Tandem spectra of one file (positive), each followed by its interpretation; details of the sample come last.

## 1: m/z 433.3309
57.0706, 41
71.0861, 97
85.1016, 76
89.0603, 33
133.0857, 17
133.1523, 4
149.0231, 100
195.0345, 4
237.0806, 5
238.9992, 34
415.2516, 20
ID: C27H45O4+; most likely C27H44O4 as [M+H]+. No structure assigned. (p = 0.89). tR 11.4 min.
Ranked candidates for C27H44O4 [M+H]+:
  CC(C)CCCCCCCOC(=O)c1ccccc1C(=O)OCCCCCCC(C)C (0.14)
  2-O-decyl 1-O-nonyl benzene-1,2-dicarboxylate, CCCCCCCCCCOC(=O)c1ccccc1C(=O)OCCCCCCCCC (0.09)
  other (0.77)
Assigned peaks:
  57.0706 C4H9+
  71.0861 C5H11+
  85.1016 C6H13+
  149.0231 C8H5O3+

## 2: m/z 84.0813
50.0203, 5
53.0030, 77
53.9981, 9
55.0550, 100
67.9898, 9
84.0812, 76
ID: Best ion formula, uncertain: C5H10N+. (p = 0.85). tR 11.4 min.
Assigned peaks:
  55.0550 C4H7+ (loss of CH3N)
  84.0812 C5H10N+ (precursor)

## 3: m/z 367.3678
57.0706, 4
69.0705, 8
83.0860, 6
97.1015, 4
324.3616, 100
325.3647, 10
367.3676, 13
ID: C23H47N2O+; most likely C23H46N2O as [M+H]+. No structure assigned. tR 11.5 min.

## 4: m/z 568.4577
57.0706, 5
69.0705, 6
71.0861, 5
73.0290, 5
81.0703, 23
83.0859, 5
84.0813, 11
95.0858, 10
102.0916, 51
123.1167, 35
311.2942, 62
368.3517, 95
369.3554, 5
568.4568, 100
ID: C33H62NO6+; most likely C33H61NO6 as [M+H]+. No structure assigned. (p = 0.95). tR 11.5 min.
Ranked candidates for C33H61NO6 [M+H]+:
  CCCCCCCCCCCCCCCCCC(=O)OCCN1C(C)(C)CC(OC(=O)CCC(=O)O)CC1(C)C (in silico) (0.22)
  other (0.78)
Assigned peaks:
  57.0706 C4H9+
  69.0705 C5H9+
  71.0861 C5H11+
  73.0290 C3H5O2+
  81.0703 C6H9+
  83.0859 C6H11+
  84.0813 C5H10N+
  95.0858 C7H11+
  102.0916 C5H12NO+
  123.1167 C9H15+
  311.2942 C20H39O2+
  568.4568 C33H62NO6+ (precursor)

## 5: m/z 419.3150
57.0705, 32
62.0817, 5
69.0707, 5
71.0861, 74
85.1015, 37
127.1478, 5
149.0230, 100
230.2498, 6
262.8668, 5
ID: C26H43O4+; most likely C26H42O4 as [M+H]+. No structure assigned. Class: Benzene and substituted derivatives. (p = 0.98). tR 11.5 min.
Ranked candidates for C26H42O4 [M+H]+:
  Diisononyl phthalate, CC(C)CCCCCCOC(=O)c1ccccc1C(=O)OCCCCCCC(C)C (0.30)
  Bis(3,5,5-trimethylhexyl) phthalate, CC(CCOC(=O)c1ccccc1C(=O)OCCC(C)CC(C)(C)C)CC(C)(C)C (0.05)
  bis(2,4-dimethylheptyl) benzene-1,2-dicarboxylate, CCCC(C)CC(C)COC(=O)c1ccccc1C(=O)OCC(C)CC(C)CCC (0.03)
  other (0.62)
Assigned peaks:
  57.0705 C4H9+
  69.0707 C5H9+
  71.0861 C5H11+
  85.1015 C6H13+
  127.1478 C9H19+
  149.0230 C8H5O3+

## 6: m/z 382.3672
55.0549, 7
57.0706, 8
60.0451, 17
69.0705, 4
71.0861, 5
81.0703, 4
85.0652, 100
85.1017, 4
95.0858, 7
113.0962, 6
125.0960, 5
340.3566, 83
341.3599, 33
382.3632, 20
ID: C24H48NO2+; most likely C24H47NO2 as [M+H]+. No structure assigned. (p = 0.70). tR 11.6 min.
Assigned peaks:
  55.0549 C4H7+
  57.0706 C4H9+
  60.0451 C2H6NO+
  69.0705 C5H9+
  71.0861 C5H11+
  81.0703 C6H9+
  85.0652 C5H9O+
  85.1017 C6H13+
  95.0858 C7H11+
  113.0962 C7H13O+
  125.0960 C8H13O+

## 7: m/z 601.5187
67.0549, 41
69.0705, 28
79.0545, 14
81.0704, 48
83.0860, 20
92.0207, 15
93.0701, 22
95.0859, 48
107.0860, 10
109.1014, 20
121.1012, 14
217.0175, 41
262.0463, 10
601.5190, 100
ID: C39H69O4+; most likely C39H70O5 as [M+H-H2O]+. No structure assigned. (p = 0.89). tR 11.6 min.
Assigned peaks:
  67.0549 C5H7+
  69.0705 C5H9+
  79.0545 C6H7+
  81.0704 C6H9+
  83.0860 C6H11+
  93.0701 C7H9+
  95.0859 C7H11+
  107.0860 C8H11+
  109.1014 C8H13+
  121.1012 C9H13+
  601.5190 C39H69O4+ (precursor)

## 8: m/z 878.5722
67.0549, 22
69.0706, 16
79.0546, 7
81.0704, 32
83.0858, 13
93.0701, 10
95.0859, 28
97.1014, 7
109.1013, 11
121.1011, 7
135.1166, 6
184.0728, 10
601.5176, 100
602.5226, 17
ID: Best ion formula, uncertain: C45H85NO13P+. (p = 0.77). tR 11.6 min.
Assigned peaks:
  67.0549 C5H7+
  69.0706 C5H9+
  79.0546 C6H7+
  81.0704 C6H9+
  83.0858 C6H11+
  93.0701 C7H9+
  95.0859 C7H11+
  97.1014 C7H13+
  109.1013 C8H13+
  121.1011 C9H13+
  135.1166 C10H15+
  184.0728 C5H15NO4P+

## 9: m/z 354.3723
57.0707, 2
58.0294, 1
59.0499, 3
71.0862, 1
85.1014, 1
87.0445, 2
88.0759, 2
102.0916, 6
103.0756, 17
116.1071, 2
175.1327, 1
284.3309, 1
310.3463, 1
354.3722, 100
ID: Best ion formula, uncertain: C23H48NO+. The call may need more than this one scan. tR 11.6 min.

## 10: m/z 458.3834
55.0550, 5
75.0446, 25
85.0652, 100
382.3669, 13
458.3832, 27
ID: Best ion formula, uncertain: C26H52NO5+. (p = 0.80). tR 11.7 min.
Assigned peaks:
  55.0550 C4H7+
  75.0446 C3H7O2+
  85.0652 C5H9O+
  458.3832 C26H52NO5+ (precursor)

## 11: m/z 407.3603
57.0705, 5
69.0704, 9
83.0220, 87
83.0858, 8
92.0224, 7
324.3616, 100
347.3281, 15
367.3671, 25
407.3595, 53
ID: Small ions: 83.0858 C6H11+, 69.0704 C5H9+. tR 11.7 min.

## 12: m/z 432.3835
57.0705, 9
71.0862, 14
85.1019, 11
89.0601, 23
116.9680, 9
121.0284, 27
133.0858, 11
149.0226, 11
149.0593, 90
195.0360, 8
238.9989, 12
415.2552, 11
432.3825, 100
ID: Small ions: 133.0858 C6H13O3+, 89.0601 C4H9O2+, 71.0862 C5H11+, 57.0705 C4H9+. Possible markers: 89.0601 (polyethylene glycol unit). tR 11.7 min.

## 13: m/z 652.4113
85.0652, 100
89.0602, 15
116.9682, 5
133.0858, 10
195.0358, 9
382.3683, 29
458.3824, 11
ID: Best ion formula, uncertain: C28H62NO15+. The call may need more than this one scan. (p = 0.64). tR 11.8 min.
Ranked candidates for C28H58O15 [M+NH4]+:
  HO-PEG14-OH, OCCOCCOCCOCCOCCOCCOCCOCCOCCOCCOCCOCCOCCOCCO (0.47)
  other (0.53)
Assigned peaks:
  85.0652 C5H9O+
  89.0602 C4H9O2+
  133.0858 C6H13O3+

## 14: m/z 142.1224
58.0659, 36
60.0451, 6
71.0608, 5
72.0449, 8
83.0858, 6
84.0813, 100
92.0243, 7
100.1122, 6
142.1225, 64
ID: C8H16NO+; most likely C8H15NO as [M+H]+. No structure assigned. (p = 0.72). tR 11.8 min.
Assigned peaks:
  58.0659 C3H8N+ (loss of C5H8O)
  60.0451 C2H6NO+ (loss of C6H10)
  72.0449 C3H6NO+ (loss of C5H10)
  83.0858 C6H11+ (loss of C2H5NO)
  84.0813 C5H10N+ (loss of C3H6O)
  100.1122 C6H14N+ (loss of C2H2O)
  142.1225 C8H16NO+ (precursor)

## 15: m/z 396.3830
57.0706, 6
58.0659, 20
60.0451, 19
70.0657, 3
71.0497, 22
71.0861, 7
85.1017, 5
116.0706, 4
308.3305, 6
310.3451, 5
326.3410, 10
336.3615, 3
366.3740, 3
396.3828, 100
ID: Best ion formula, uncertain: C25H50NO2+. (p = 0.85). tR 11.9 min.
Assigned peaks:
  57.0706 C4H9+
  58.0659 C3H8N+
  60.0451 C2H6NO+
  70.0657 C4H8N+
  71.0497 C4H7O+
  71.0861 C5H11+
  85.1017 C6H13+
  116.0706 C5H10NO2+
  366.3740 C24H48NO+ (loss of CH2O)
  396.3828 C25H50NO2+ (precursor)

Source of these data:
Organism or sample type: Homo sapiens
Mass spectrometer: Q-Exactive MS
Study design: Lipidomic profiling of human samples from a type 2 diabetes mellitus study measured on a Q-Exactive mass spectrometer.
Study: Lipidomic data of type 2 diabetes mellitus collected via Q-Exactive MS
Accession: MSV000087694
